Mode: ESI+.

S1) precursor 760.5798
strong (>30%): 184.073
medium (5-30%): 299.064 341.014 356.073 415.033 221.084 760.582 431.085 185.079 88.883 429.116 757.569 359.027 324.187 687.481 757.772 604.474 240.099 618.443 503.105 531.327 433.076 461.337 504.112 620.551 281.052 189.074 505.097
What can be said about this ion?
A weak lead: PC 34:1, C42H82NO8P, [M+H]+. Eluted at 713 s.

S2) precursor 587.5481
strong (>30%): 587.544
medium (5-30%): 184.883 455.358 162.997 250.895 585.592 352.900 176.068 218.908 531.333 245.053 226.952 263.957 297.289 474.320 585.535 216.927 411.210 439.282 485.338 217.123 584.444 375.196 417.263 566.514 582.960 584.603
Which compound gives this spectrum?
Tentative composition C36H72N2NaO2+. This ion alone may not settle the call. Eluted at 738 s.

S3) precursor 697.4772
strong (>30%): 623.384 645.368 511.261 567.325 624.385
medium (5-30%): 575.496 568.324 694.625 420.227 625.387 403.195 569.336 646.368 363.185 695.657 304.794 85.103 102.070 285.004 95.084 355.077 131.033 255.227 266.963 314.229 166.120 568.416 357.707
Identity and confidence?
Composition C37H71NaO8P+; not identified further. This ion alone may not settle the call. Some main peaks are unassigned, so the spectrum may be mixed. Eluted at 715 s.

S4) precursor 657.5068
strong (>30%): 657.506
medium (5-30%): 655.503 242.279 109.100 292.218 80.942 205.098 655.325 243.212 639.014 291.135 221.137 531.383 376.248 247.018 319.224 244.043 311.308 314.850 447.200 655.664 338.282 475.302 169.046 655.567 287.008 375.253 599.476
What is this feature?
Tentative composition C39H70NaO6+. This ion alone may not settle the call. Eluted at 710 s.

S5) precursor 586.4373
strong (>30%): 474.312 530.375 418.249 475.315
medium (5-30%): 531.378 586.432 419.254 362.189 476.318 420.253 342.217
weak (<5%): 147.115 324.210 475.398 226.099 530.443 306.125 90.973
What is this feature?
Ion C36H61NO3P+, likely [M+H]+ of C36H60NO3P; structure open. Class: Benzene and substituted derivatives. Eluted at 705 s.
Structure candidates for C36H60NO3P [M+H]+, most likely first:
  0.11 CCCCN(CCCC)P(=O)(Oc1ccc(C(C)(C)C)cc1C(C)(C)C)Oc1ccc(C(C)(C)C)cc1C(C)(C)C (in silico)
  0.03 CC(C)(C)c1cc(C(C)(C)C)c(OP(N)(=O)Oc2c(C(C)(C)C)cc(C(C)(C)C)cc2C(C)(C)C)c(C(C)(C)C)c1 (in silico)
  0.86 other
Peaks:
  342.217 C18H33NO3P+
  362.189 C20H29NO3P+
  418.249 C24H37NO3P+ (C12H24 lost)
  474.312 C28H45NO3P+ (C8H16 lost)
  530.375 C32H53NO3P+ (C4H8 lost)
  586.432 precursor

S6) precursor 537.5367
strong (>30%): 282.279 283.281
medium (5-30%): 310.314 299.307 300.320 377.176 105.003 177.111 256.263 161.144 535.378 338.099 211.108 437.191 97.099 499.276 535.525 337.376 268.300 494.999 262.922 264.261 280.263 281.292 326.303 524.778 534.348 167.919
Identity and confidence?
Tentative composition C34H69N2O2+. This scan alone may not settle the call. Some main peaks are unassigned, so the spectrum may be mixed. Eluted at 732 s.

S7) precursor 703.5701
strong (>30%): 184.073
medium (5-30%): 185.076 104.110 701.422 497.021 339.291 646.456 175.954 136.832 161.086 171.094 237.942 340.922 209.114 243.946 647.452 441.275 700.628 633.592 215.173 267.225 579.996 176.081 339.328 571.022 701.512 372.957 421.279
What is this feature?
A weak lead: SM 34:1;O2, C39H79N2O6P, [M+H]+. Eluted at 726 s.
Peaks:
  215.173 C11H23N2O2+
  421.279 C20H42N2O5P+

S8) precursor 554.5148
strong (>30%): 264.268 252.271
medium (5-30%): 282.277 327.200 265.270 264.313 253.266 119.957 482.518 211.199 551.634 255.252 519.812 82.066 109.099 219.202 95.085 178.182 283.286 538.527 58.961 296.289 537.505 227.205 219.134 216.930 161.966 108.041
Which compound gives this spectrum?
Probably Cer 34:1;O3, C34H67NO4, as [M+H]+. Eluted at 710 s.
Peaks:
  82.066 C5H8N+
  95.085 C7H11+
  264.268 C18H34N+
  282.277 C18H36NO+

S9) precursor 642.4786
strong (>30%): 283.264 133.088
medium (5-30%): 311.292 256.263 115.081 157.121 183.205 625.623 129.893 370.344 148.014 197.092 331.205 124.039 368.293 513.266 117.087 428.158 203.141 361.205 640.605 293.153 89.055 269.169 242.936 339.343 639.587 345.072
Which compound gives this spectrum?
Tentative composition C32H68NO11+. The call may need more than this one scan. Eluted at 703 s.

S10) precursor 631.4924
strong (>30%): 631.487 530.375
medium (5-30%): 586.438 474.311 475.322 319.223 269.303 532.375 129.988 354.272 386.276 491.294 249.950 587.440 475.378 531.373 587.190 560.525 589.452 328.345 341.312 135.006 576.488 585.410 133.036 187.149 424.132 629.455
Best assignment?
Tentative composition C39H67O6+. This scan alone may not settle the call. Eluted at 706 s.

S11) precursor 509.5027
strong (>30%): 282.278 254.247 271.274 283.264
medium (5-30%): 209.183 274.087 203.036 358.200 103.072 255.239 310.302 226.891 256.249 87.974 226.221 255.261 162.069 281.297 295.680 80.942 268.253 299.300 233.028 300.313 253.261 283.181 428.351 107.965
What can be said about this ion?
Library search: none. Candidate ion formulas, none certain: C32H65N2O2+ (45% of fragment height). Eluted at 735 s.

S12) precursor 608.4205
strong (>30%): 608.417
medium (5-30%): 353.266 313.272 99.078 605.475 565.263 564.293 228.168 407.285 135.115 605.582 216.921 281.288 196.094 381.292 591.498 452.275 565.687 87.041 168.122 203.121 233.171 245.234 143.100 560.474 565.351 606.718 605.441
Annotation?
Tentative composition C36H60NNaO3P+. This ion alone may not settle the call. Eluted at 703 s.

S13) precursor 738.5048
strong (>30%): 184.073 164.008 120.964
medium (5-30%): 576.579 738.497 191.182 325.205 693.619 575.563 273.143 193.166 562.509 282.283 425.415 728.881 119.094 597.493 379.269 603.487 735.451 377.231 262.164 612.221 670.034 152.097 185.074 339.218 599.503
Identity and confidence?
Tentative composition C39H74NNaO8P+. Eluted at 702 s.
Peaks:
  164.008 C2H8NNaO4P+
  262.164 C12H24NO5+
  425.415 C31H53+
  597.493 C34H71NaO4P+ (C5H3NO4 lost)
  738.497 precursor

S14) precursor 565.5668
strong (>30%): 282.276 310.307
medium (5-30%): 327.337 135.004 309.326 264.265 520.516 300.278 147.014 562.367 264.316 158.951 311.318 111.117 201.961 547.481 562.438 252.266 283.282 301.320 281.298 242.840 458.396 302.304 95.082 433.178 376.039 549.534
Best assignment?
Tentative composition C36H73N2O2+. The call may need more than this one scan. Eluted at 749 s.
Structure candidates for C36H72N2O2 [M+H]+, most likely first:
  0.11 N-[2-(hexadecanoylamino)ethyl]octadecanamide, CCCCCCCCCCCCCCCCCC(=O)NCCNC(=O)CCCCCCCCCCCCCCC
  0.05 CCCCCCCCCCCCCCCC(=O)NCCN(CC)C(=O)CCCCCCCCCCCCCCC (in silico)
  0.84 other
Peaks:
  111.117 C8H15+
  252.266 C17H34N+
  282.276 C18H36NO+
  301.320 C18H41N2O+
  302.304 C18H40NO2+
  309.326 C20H41N2+
  310.307 C20H40NO+
  327.337 C20H43N2O+
  549.534 C35H69N2O2+ (CH4 lost)

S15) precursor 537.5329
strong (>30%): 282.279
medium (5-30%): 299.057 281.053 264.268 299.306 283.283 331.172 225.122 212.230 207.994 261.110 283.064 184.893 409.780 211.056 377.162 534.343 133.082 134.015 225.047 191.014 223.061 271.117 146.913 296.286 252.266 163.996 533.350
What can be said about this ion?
Tentative composition C34H69N2O2+. This scan alone may not settle the call. Some main peaks are unassigned, so the spectrum may be mixed. Eluted at 697 s.

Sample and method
Species named by the depositors: Homo sapiens
Instrument: maXis
Preparation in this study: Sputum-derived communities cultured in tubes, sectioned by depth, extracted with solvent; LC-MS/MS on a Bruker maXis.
Run details: material: sputum culture section; treatment: tobramycin
Title: 3D WinCF Tubes
